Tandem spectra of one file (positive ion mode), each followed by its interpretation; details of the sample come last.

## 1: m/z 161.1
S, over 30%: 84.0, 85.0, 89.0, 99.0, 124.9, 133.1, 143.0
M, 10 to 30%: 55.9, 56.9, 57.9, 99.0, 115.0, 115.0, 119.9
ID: Likely inorganic or metal-containing ion. This scan alone may not settle the call. It comes off at 165 s.

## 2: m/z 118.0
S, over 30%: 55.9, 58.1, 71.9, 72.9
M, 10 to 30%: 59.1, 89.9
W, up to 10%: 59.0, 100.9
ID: Likely inorganic or metal-containing ion. This scan alone may not settle the call. It comes off at 165 s.

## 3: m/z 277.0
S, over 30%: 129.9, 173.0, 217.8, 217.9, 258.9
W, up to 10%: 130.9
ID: Likely inorganic or metal-containing ion. This scan alone may not settle the call. It comes off at 166 s.

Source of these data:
Mass spectrometer: ABI Sciex 5600 TripleTOF
Study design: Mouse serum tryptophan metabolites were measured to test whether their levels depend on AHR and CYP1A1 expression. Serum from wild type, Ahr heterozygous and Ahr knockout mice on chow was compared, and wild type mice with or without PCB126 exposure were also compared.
Run type: standard
Sample: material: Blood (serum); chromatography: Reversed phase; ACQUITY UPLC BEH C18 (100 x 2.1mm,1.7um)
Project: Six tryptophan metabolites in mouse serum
